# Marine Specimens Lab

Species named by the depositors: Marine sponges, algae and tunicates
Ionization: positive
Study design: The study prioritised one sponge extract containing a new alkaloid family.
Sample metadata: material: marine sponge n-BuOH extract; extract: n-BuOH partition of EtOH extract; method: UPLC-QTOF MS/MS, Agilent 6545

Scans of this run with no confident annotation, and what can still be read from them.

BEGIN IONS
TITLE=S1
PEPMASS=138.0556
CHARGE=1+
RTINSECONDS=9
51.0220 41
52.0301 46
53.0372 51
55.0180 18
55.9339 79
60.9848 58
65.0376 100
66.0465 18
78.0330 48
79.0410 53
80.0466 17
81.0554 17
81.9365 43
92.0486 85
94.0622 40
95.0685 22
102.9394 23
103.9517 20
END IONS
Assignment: Composition C7H8NO2+; not identified further. Class: Pyridines and derivatives. A better scan would help confirm this.
Peak assignments: 92.0486 C6H6N+ | 78.0330 C5H4N+ | 65.0376 C5H5+ | 55.0180 C3H3O+ | 53.0372 C4H5+ | 51.0220 C4H3+

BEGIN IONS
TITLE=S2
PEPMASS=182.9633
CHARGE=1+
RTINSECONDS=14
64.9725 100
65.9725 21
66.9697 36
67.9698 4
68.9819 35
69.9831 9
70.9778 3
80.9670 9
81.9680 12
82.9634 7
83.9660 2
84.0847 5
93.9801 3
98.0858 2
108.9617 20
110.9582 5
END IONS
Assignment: Reads as inorganic or metal-containing ion.

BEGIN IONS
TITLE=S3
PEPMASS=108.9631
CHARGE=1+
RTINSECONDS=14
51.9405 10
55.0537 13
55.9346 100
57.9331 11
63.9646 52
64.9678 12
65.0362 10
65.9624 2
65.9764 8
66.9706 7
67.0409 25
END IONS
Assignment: Reads as inorganic or metal-containing ion.

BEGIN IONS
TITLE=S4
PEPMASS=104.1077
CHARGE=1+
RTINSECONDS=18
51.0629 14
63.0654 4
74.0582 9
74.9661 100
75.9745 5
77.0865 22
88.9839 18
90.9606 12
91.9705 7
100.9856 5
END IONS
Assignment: Composition C5H14NO+; not identified further. A better scan would help confirm this. Much of the strong signal is not assigned to this ion.

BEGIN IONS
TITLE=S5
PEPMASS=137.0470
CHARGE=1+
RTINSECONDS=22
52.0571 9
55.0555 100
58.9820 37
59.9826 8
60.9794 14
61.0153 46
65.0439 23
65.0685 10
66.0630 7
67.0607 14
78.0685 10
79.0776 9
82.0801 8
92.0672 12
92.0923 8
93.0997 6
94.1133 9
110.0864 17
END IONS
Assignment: Ion formula probably C5H10KN2+. This ion alone may not settle the call. Much of the strong signal is not assigned to this ion.

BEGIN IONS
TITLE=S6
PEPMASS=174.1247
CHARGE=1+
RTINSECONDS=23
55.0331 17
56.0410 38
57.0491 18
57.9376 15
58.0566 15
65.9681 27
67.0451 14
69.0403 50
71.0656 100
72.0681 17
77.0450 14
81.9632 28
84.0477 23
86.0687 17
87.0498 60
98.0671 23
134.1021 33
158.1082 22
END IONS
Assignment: Ion formula probably C7H16N3O2+. A better scan would help confirm this. Much of the strong signal is not assigned to this ion.

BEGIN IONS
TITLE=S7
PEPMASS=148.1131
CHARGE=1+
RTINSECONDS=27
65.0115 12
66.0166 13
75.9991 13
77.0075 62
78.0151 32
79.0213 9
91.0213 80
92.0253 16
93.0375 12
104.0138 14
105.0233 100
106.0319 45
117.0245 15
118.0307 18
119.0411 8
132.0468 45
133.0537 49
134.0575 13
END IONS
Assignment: Composition C10H14N+; not identified further. A better scan would help confirm this. Much of the strong signal is not assigned to this ion.

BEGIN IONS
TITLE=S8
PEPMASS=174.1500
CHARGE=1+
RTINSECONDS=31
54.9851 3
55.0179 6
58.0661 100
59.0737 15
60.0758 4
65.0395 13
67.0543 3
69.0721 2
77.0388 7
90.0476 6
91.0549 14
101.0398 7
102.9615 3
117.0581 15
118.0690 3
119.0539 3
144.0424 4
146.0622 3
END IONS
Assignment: Ion formula probably C9H20NO2+. A better scan would help confirm this.
Peak assignments: 91.0549 C7H7+ | 77.0388 C6H5+ | 65.0395 C5H5+ | 58.0661 C3H8N+ | 55.0179 C3H3O+
Structure candidates for C9H20NO2 [M]+, most likely first: Muscarine, CC1OC(C[N+](C)(C)C)CC1O 24% | something else 76%

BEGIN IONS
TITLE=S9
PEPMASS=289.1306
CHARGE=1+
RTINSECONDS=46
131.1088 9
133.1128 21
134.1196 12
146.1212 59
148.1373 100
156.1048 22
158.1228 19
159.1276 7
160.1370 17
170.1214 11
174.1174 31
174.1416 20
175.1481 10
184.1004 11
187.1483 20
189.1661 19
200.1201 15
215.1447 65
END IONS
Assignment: Formula candidates: C12H22N2O4P+, score 0.18.

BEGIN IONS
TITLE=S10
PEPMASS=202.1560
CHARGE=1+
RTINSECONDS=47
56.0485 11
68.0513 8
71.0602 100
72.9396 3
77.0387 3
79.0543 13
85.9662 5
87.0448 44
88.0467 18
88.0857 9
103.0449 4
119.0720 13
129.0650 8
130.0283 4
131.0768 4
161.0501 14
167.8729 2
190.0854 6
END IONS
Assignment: Fragments with one fitting formula: 87.0448 C4H7O2+, 79.0543 C6H7+, 71.0602 C3H7N2+, 56.0485 C3H6N+.

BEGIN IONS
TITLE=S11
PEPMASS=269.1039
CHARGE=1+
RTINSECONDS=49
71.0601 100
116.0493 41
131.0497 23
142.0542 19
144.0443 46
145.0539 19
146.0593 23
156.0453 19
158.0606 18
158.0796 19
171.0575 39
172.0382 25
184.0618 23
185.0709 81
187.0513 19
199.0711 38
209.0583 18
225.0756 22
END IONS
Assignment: Fragments with one fitting formula: 116.0493 C8H6N+, 71.0601 C3H7N2+. Formula candidates: C13H18ClN2O2+, score 0.34.

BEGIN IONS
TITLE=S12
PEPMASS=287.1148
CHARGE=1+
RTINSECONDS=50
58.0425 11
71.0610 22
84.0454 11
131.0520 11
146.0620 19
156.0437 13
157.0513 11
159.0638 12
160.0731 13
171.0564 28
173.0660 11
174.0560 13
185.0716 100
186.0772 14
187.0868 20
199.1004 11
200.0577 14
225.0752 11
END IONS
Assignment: Fragments with one fitting formula: 84.0454 C4H6NO+, 71.0610 C3H7N2+.

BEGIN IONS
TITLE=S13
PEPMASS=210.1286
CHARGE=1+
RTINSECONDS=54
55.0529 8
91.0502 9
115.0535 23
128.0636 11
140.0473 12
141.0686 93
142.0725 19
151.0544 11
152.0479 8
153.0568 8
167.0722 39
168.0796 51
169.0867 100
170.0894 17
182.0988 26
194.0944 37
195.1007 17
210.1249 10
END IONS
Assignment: Composition C15H16N+; not identified further.
Peak assignments: 194.0944 C14H12N+ | 168.0796 C12H10N+ | 152.0479 C11H6N+ | 151.0544 C12H7+ | 141.0686 C11H9+ | 115.0535 C9H7+ | 55.0529 C4H7+
Structure candidates for C15H15N [M+H]+, most likely first: Centanafadine, c1ccc2cc(C34CNCC3C4)ccc2c1 35% | something else 65%

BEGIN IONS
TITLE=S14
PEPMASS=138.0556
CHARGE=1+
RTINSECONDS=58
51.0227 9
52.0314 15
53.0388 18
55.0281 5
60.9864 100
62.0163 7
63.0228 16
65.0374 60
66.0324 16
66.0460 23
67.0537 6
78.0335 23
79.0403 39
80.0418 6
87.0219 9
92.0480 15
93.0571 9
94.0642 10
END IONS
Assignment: Composition C7H8NO2+; not identified further. Class: Pyridines and derivatives.
Peak assignments: 94.0642 C6H8N+ | 92.0480 C6H6N+ | 78.0335 C5H4N+ | 67.0537 C5H7+ | 66.0324 C4H4N+ | 65.0374 C5H5+ | 63.0228 C5H3+ | 53.0388 C4H5+ | 51.0227 C4H3+

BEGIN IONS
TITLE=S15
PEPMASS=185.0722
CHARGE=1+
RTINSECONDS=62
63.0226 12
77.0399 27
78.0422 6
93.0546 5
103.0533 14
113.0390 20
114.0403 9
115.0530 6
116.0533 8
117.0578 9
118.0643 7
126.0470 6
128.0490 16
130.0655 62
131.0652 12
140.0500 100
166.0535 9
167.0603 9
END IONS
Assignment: C11H9N2O+; most likely C11H8N2O as [M+H]+. No structure assigned. A better scan would help confirm this.
Peak assignments: 167.0603 C11H7N2+ | 140.0500 C10H6N+ | 130.0655 C9H8N+ | 128.0490 C9H6N+ | 118.0643 C8H8N+ | 115.0530 C9H7+ | 113.0390 C9H5+ | 103.0533 C8H7+ | 77.0399 C6H5+ | 63.0226 C5H3+
Structure candidates for C11H8N2O [M+H]+, most likely first: Oc1nccc2c1[nH]c1ccccc12 5% | 2,9-dihydropyrido[3,4-b]indol-3-one, O=c1cc2c(c[nH]1)[nH]c1ccccc12 3% | 2,5-dihydropyrido[4,3-b]indol-1-one, O=c1[nH]ccc2[nH]c3ccccc3c12 3% | something else 89%

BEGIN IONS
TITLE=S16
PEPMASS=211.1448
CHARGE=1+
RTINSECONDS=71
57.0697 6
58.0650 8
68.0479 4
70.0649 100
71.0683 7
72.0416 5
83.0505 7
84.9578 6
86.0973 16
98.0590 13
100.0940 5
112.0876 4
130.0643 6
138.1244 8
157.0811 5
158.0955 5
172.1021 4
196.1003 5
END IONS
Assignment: C11H19N2O2+; most likely C11H18N2O2 as [M+H]+. No structure assigned. Class: Carboxylic acids and derivatives.
Peak assignments: 158.0955 C11H12N+ | 130.0643 C9H8N+ | 98.0590 C5H8NO+ | 86.0973 C5H12N+ | 83.0505 C5H7O+ | 70.0649 C4H8N+ | 68.0479 C4H6N+ | 58.0650 C3H8N+ | 57.0697 C4H9+
Structure candidates for C11H18N2O2 [M+H]+, most likely first: Cyclo(proline-leucine), CC(C)CC1NC(=O)C2CCCN2C1=O 25% | something else 75%

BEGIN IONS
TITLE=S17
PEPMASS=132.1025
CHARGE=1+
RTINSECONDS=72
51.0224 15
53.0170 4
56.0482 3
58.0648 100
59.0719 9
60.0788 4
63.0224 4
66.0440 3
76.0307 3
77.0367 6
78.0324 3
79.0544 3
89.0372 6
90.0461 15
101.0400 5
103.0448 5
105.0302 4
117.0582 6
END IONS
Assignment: Composition C6H14NO2+; not identified further. A better scan would help confirm this.
Peak assignments: 58.0648 C3H8N+ | 51.0224 C4H3+

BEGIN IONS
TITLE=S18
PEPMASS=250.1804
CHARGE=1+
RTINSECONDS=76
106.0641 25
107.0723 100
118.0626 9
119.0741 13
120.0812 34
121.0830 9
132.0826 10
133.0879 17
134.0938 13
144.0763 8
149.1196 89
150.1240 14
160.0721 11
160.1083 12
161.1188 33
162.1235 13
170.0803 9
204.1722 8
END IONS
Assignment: C15H24NO2+; most likely C15H23NO2 as [M+H]+. No structure assigned.
Peak assignments: 120.0812 C8H10N+ | 106.0641 C7H8N+

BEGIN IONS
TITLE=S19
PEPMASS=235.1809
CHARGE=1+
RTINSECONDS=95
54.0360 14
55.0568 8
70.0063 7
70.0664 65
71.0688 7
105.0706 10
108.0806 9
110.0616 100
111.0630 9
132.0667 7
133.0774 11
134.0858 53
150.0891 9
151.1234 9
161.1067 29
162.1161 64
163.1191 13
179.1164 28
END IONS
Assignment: Fragments with one fitting formula: 151.1234 C9H15N2+, 108.0806 C7H10N+, 105.0706 C8H9+, 70.0664 C4H8N+. Often a marker: 70.0664 (proline immonium); isomers are possible.

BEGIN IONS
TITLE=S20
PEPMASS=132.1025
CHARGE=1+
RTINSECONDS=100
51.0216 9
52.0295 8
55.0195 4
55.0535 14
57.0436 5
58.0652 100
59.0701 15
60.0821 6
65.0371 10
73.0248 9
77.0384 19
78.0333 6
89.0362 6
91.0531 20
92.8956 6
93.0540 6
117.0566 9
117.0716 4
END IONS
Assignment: Composition C6H14NO2+; not identified further. A better scan would help confirm this.
Peak assignments: 65.0371 C5H5+ | 60.0821 C3H10N+ | 58.0652 C3H8N+ | 55.0535 C4H7+ | 51.0216 C4H3+

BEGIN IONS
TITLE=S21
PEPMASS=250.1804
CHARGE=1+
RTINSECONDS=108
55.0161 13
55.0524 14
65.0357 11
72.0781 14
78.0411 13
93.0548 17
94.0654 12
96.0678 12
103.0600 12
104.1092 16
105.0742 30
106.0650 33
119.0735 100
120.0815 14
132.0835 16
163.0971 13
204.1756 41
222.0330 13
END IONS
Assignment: C15H24NO2+; most likely C15H23NO2 as [M+H]+. No structure assigned.
Peak assignments: 204.1756 C14H22N+ | 120.0815 C8H10N+ | 106.0650 C7H8N+ | 94.0654 C6H8N+

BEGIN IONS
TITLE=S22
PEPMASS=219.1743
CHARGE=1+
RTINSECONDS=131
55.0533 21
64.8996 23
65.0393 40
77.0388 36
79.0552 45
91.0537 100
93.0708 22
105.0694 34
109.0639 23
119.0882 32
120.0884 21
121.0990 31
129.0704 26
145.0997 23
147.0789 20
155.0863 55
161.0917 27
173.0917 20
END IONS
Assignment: Composition C15H23O+; not identified further. Much of the strong signal is not assigned to this ion.

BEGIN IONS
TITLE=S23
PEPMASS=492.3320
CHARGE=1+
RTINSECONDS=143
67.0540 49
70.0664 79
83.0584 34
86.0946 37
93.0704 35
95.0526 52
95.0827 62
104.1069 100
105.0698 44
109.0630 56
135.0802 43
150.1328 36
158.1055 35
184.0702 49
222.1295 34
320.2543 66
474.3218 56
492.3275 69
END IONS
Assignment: Neutral losses: H2O to 474.3218. Fragments with one fitting formula: 105.0698 C8H9+, 104.1069 C5H14NO+, 93.0704 C7H9+, 70.0664 C4H8N+, 67.0540 C5H7+. Often a marker: 104.1069 (choline), 70.0664 (proline immonium); isomers are possible.

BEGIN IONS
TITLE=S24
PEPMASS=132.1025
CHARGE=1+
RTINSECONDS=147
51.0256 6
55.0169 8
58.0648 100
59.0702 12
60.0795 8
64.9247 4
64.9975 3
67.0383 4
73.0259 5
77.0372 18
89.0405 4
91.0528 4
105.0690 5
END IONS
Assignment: Composition C6H14NO2+; not identified further. A better scan would help confirm this.
Peak assignments: 60.0795 C3H10N+ | 58.0648 C3H8N+ | 55.0169 C3H3O+
Structure candidates, most likely first: Alanine betaine, CC(C(=O)[O-])[N+](C)(C)C as [M+H]+ 30% | (2-methoxy-2-oxoethyl)-trimethylazanium, COC(=O)C[N+](C)(C)C as [M]+ 6% | Beta-alanine betaine, C[N+](C)(C)CCC(=O)[O-] as [M+H]+ 4% | (3-hydroxy-2-oxopropyl)-trimethylazanium, C[N+](C)(C)CC(=O)CO as [M]+ 3% | something else 57%

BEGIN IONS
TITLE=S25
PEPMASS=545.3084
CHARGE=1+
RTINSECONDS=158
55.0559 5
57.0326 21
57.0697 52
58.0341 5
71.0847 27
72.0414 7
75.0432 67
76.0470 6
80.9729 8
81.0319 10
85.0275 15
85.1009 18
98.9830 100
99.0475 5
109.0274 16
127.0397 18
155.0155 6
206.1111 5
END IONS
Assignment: Tentatively the lipid LPI O-15:0 (C24H49O11P, [M+H]+).
Peak assignments: 127.0397 C6H7O3+ | 109.0274 C6H5O2+ | 98.9830 H4O4P+ | 85.1009 C6H13+ | 85.0275 C4H5O2+ | 81.0319 C5H5O+ | 80.9729 H2O3P+ | 75.0432 C3H7O2+ | 71.0847 C5H11+ | 57.0697 C4H9+ | 57.0326 C3H5O+
